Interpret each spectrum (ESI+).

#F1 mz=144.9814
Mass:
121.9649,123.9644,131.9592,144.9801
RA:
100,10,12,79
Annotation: Reads as inorganic or metal-containing ion. Elutes at 13.4 min.

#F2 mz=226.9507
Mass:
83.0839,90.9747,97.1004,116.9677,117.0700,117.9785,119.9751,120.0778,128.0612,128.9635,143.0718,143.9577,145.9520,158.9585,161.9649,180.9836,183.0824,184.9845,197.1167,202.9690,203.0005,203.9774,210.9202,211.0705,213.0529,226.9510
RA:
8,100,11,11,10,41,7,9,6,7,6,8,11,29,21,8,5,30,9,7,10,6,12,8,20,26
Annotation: Reads as inorganic or metal-containing ion. Elutes at 13.4 min.

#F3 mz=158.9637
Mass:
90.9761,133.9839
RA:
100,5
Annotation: Likely salt cluster ion: C2H2O4Na3+. This scan alone may not settle the call. Elutes at 13.4 min.

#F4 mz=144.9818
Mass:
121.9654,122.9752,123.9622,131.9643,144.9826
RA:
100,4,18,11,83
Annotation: Reads as inorganic or metal-containing ion. Elutes at 13.4 min.

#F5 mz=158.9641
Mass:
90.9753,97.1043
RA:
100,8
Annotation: Likely salt cluster ion: C2H2O4Na3+. This scan alone may not settle the call. Elutes at 13.4 min.

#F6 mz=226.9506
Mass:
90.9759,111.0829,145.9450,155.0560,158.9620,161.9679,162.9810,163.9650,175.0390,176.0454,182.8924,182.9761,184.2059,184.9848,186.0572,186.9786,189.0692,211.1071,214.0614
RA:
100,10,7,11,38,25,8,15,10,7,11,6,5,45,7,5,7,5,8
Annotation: Reads as inorganic or metal-containing ion. Elutes at 13.4 min.

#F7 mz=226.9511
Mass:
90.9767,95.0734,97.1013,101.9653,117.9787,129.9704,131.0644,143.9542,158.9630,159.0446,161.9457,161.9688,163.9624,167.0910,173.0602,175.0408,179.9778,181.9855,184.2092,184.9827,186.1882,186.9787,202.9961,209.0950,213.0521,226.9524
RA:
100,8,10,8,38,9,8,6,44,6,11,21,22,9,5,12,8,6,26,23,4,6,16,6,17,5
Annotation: Reads as inorganic or metal-containing ion. This scan alone may not settle the call. Elutes at 13.4 min.

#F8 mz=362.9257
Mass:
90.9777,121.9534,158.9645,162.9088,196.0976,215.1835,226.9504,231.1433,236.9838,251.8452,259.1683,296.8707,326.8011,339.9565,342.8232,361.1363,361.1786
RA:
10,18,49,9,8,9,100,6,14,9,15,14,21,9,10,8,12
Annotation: Reads as inorganic or metal-containing ion. This scan alone may not settle the call. Elutes at 13.6 min.

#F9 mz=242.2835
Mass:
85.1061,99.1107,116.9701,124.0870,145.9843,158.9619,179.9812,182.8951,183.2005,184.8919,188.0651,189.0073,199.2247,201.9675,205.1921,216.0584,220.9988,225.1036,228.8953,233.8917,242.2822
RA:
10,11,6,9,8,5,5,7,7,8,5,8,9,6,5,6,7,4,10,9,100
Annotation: Composition C16H36N+; not identified further. This scan alone may not settle the call. Elutes at 13.6 min.

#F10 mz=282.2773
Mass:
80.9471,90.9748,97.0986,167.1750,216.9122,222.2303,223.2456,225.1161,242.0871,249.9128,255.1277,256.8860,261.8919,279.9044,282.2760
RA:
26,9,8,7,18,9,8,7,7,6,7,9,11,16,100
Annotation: Best ion formula, uncertain: C18H36NO+. This scan alone may not settle the call. Elutes at 13.6 min.

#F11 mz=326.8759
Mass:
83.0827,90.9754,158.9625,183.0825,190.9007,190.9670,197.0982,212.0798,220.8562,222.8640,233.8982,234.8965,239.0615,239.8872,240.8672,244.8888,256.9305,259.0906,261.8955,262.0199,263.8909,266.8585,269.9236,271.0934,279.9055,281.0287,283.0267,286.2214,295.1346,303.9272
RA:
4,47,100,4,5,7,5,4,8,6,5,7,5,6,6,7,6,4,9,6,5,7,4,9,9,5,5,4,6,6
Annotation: Reads as inorganic or metal-containing ion. This scan alone may not settle the call. Elutes at 13.6 min.

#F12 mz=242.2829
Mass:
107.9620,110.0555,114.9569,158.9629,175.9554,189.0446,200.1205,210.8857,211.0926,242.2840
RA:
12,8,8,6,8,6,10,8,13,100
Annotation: Best ion formula, uncertain: C16H36N+. This scan alone may not settle the call. Elutes at 13.7 min.

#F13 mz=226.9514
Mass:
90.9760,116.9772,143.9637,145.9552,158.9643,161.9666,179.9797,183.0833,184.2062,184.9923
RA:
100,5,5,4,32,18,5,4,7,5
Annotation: Reads as inorganic or metal-containing ion. Elutes at 13.8 min.

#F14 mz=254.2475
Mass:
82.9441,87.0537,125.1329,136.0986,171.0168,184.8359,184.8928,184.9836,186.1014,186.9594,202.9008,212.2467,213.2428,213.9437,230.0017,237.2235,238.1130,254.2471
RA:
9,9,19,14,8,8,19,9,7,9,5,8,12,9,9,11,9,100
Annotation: Best ion formula, uncertain: C16H32NO+. Elutes at 13.8 min.

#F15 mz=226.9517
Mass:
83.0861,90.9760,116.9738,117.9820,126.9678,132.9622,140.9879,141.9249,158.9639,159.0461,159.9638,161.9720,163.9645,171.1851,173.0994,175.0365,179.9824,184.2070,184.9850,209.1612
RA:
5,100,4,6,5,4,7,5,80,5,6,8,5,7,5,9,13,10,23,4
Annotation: Reads as inorganic or metal-containing ion. Elutes at 13.8 min.

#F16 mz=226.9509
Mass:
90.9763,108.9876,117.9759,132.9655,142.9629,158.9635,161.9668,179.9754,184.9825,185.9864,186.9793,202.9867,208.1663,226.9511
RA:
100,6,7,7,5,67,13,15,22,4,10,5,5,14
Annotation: Reads as inorganic or metal-containing ion. Elutes at 13.9 min.

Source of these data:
Organism or sample type: Citrus sinensis
MS platform: maXis 4G
Preparation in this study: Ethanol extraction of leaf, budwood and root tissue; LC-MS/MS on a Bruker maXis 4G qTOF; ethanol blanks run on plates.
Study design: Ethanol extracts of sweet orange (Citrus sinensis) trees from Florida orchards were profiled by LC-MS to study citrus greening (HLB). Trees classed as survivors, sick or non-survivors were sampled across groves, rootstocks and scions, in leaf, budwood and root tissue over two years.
Run details: strain: Ruby Red scion; material: Leaf; setting: orchard grove; health: Survivor; extract: ethanol; genotype: rootstock 897 (Cleo x Flying Dragon Trifoliate); disease rating: 2
Dataset: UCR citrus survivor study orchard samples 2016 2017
